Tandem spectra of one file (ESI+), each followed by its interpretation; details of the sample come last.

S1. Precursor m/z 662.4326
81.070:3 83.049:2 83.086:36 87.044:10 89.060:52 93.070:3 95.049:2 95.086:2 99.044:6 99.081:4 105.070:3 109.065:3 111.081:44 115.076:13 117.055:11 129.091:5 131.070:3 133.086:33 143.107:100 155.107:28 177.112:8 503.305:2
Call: Best ion formula, uncertain: C30H64NO14+. This spectrum alone may not be enough to confirm it. Observed at 7.3 min.
Annotated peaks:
177.112: C8H17O4+
155.107: C9H15O2+
143.107: C8H15O2+
133.086: C6H13O3+
129.091: C7H13O2+
117.055: C5H9O3+
115.076: C6H11O2+
111.081: C7H11O+
99.044: C5H7O2+
89.060: C4H9O2+
87.044: C4H7O2+
83.086: C6H11+
Ranked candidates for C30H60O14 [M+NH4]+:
C=CCOCCOCCOCCOCCOCCOCCOCCOCCOCCOCCOCCOCCOCCOC 0.12
other 0.88

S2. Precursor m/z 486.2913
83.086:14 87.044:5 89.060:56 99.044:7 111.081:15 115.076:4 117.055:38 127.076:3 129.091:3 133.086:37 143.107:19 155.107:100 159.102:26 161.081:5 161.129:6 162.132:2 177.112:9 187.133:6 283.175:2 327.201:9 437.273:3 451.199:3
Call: Best ion formula, uncertain: C21H44NO11+. Observed at 7.4 min.
Annotated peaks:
187.133: C10H19O3+
177.112: C8H17O4+
161.081: C7H13O4+
159.102: C8H15O3+
155.107: C9H15O2+
143.107: C8H15O2+
133.086: C6H13O3+
117.055: C5H9O3+
115.076: C6H11O2+
111.081: C7H11O+
99.044: C5H7O2+
89.060: C4H9O2+
87.044: C4H7O2+
83.086: C6H11+

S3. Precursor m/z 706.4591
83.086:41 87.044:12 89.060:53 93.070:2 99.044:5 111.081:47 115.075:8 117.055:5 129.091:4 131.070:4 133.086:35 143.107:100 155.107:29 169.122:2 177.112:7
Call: Ion C32H68NO15+, likely [M+NH4]+ of C32H64O15; structure open. A better scan would help confirm this. Observed at 7.4 min.
Annotated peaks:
177.112: C8H17O4+
155.107: C9H15O2+
143.107: C8H15O2+
133.086: C6H13O3+
117.055: C5H9O3+
115.075: C6H11O2+
111.081: C7H11O+
99.044: C5H7O2+
89.060: C4H9O2+
87.044: C4H7O2+
83.086: C6H11+
Ranked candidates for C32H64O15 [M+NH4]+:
CCCCCC(=O)OCCOCCOCCOCCOCCOCCOCCOCCOCCOCCOCCOCCOCCO (in silico) 0.15
other 0.85

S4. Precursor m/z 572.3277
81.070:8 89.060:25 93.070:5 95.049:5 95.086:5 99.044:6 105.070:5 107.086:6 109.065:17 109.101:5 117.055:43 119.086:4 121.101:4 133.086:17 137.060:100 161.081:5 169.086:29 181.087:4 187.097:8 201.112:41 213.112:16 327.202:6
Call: Formula candidates: C25H50NO13+ (100% of fragment height). If right, neutral C25H46O13, [M+NH4]+. Under C25H50NO13+: fragment formulas: 327.202 C14H31O8+, 213.112 C11H17O4+, 201.112 C10H17O4+, 187.097 C9H15O4+, 181.087 C10H13O3+, 169.086 C9H13O3+, 161.081 C7H13O4+, 137.060 C8H9O2+, 133.086 C6H13O3+, 121.101 C9H13+, 119.086 C9H11+, 117.055 C5H9O3+, 109.101 C8H13+, 109.065 C7H9O+, 107.086 C8H11+, 105.070 C8H9+, 99.044 C5H7O2+, 95.086 C7H11+, 95.049 C6H7O+, 93.070 C7H9+, 89.060 C4H9O2+, 81.070 C6H9+. Observed at 7.4 min.

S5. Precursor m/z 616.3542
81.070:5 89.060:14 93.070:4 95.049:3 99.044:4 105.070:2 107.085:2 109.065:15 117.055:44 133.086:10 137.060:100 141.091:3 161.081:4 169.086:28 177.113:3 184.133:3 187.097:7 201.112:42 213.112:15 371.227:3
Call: Formula candidates: C27H54NO14+ (97% of fragment height). If right, neutral C27H50O14, [M+NH4]+. Under C27H54NO14+: peaks explained: 213.112 C11H17O4+, 201.112 C10H17O4+, 187.097 C9H15O4+, 169.086 C9H13O3+, 137.060 C8H9O2+, 133.086 C6H13O3+, 117.055 C5H9O3+, 109.065 C7H9O+, 99.044 C5H7O2+, 89.060 C4H9O2+, 81.070 C6H9+. Observed at 7.4 min.

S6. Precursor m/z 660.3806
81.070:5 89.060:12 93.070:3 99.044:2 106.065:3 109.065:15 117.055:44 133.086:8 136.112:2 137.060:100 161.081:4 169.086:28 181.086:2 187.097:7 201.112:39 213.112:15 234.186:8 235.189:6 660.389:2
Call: Formula candidates: C29H58NO15+ (96% of fragment height). If right, neutral C29H54O15, [M+NH4]+. Under C29H58NO15+: assigned ions: 234.186 C15H24NO+, 213.112 C11H17O4+, 201.112 C10H17O4+, 187.097 C9H15O4+, 169.086 C9H13O3+, 137.060 C8H9O2+, 133.086 C6H13O3+, 117.055 C5H9O3+, 109.065 C7H9O+, 89.060 C4H9O2+, 81.070 C6H9+. Observed at 7.5 min.

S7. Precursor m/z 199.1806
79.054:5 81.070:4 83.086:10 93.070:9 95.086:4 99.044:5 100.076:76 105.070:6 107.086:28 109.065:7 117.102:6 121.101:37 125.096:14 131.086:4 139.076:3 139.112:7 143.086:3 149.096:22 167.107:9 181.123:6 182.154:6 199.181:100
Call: Ion C11H23N2O+, likely [M+H]+ of C11H22N2O; structure open. Observed at 7.5 min.
Annotated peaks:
199.181: C11H23N2O+ precursor
182.154: C11H20NO+
139.112: C9H15O+
125.096: C8H13O+
121.101: C9H13+
117.102: C5H13N2O+
109.065: C7H9O+
107.086: C8H11+
105.070: C8H9+
100.076: C5H10NO+
95.086: C7H11+
93.070: C7H9+
83.086: C6H11+
81.070: C6H9+
79.054: C6H7+

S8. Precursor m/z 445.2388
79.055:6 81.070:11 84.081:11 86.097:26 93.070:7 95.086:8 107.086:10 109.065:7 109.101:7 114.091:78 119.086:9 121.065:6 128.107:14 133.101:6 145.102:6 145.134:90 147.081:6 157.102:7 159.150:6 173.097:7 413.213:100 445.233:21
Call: Neutral losses: CH4O to 413.213. By mass alone: 159.150 C8H19N2O+, 157.102 C12H13+, 145.134 C7H17N2O+, 133.101 C10H13+, 128.107 C7H14NO+, 121.065 C8H9O+, 119.086 C9H11+, 114.091 C6H12NO+, 109.101 C8H13+, 109.065 C7H9O+, 107.086 C8H11+, 95.086 C7H11+, 93.070 C7H9+, 86.097 C5H12N+, 84.081 C5H10N+, 81.070 C6H9+, 79.055 C6H7+. Possible markers: 86.097 (leucine or isoleucine immonium). Observed at 7.6 min.

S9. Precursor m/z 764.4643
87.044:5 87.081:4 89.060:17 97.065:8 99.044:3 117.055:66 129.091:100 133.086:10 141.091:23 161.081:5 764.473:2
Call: By mass alone: 161.081 C7H13O4+, 141.091 C8H13O2+, 133.086 C6H13O3+, 129.091 C7H13O2+, 117.055 C5H9O3+, 97.065 C6H9O+, 89.060 C4H9O2+. Possible markers: 89.060 (polyethylene glycol unit). Observed at 7.6 min.

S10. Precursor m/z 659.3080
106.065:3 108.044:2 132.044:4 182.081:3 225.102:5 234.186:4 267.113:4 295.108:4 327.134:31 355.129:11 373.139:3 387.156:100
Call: Formula candidates: C36H43N4O8+ (100% of fragment height). Observed at 7.7 min.

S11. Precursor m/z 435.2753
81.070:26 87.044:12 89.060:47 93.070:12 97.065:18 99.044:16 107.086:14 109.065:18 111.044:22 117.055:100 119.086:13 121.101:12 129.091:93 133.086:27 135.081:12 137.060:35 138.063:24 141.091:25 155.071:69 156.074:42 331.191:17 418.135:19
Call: Formula candidates: C25H39O6+ (85% of fragment height). By mass alone: 155.071 C8H11O3+, 141.091 C8H13O2+, 137.060 C8H9O2+, 135.081 C9H11O+, 133.086 C6H13O3+, 129.091 C7H13O2+, 121.101 C9H13+, 119.086 C9H11+, 117.055 C5H9O3+, 111.044 C6H7O2+, 109.065 C7H9O+, 107.086 C8H11+, 99.044 C5H7O2+, 97.065 C6H9O+, 93.070 C7H9+, 89.060 C4H9O2+, 87.044 C4H7O2+, 81.070 C6H9+. Possible markers: 133.086 (polyethylene glycol unit), 89.060 (polyethylene glycol unit). Observed at 7.7 min.

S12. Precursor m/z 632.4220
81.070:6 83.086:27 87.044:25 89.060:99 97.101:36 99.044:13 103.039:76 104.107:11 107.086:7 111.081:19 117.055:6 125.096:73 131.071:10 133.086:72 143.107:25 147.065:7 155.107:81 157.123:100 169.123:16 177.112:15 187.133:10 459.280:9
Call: Best ion formula, uncertain: C29H62NO13+. Observed at 7.7 min.
Annotated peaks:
459.280: C20H43O11+
187.133: C10H19O3+
177.112: C8H17O4+
169.123: C10H17O2+
157.123: C9H17O2+
155.107: C9H15O2+
147.065: C6H11O4+
143.107: C8H15O2+
133.086: C6H13O3+
131.071: C6H11O3+
125.096: C8H13O+
117.055: C5H9O3+
111.081: C7H11O+
107.086: C8H11+
104.107: C5H14NO+
103.039: C4H7O3+
99.044: C5H7O2+
97.101: C7H13+
89.060: C4H9O2+
87.044: C4H7O2+
83.086: C6H11+
81.070: C6H9+

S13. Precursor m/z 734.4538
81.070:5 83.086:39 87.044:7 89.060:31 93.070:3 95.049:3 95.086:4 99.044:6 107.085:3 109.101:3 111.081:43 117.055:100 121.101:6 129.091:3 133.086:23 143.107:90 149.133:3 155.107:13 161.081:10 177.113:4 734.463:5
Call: Formula candidates: C33H68NO16+ (100% of fragment height). If right, neutral C33H64O16, [M+NH4]+. Under C33H68NO16+: fragments: 161.081 C7H13O4+, 155.107 C9H15O2+, 143.107 C8H15O2+, 133.086 C6H13O3+, 121.101 C9H13+, 117.055 C5H9O3+, 111.081 C7H11O+, 99.044 C5H7O2+, 89.060 C4H9O2+, 87.044 C4H7O2+, 83.086 C6H11+, 81.070 C6H9+. Observed at 8.0 min.

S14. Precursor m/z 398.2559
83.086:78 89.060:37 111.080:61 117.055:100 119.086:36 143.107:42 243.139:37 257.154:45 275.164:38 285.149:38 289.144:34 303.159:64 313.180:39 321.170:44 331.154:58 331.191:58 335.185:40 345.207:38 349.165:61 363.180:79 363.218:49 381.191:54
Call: Neutral losses: H2O + NH3 to 363.218. By mass alone: 143.107 C8H15O2+, 119.086 C9H11+, 117.055 C5H9O3+, 111.080 C7H11O+, 89.060 C4H9O2+, 83.086 C6H11+. Possible markers: 89.060 (polyethylene glycol unit). Observed at 8.1 min.

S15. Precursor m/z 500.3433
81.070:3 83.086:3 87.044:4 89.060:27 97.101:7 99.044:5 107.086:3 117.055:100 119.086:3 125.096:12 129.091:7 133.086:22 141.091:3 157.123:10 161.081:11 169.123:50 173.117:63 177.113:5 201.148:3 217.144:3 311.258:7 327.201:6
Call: Best ion formula, uncertain: C23H50NO10+. Observed at 8.2 min.
Annotated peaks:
177.113: C8H17O4+
173.117: C9H17O3+
169.123: C10H17O2+
161.081: C7H13O4+
157.123: C9H17O2+
133.086: C6H13O3+
129.091: C7H13O2+
125.096: C8H13O+
117.055: C5H9O3+
99.044: C5H7O2+
97.101: C7H13+
89.060: C4H9O2+

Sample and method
Source given for the study: Ocean Environmental Samples
Instrument: Q Exactive
Sample metadata: method: Q Exactive
Project: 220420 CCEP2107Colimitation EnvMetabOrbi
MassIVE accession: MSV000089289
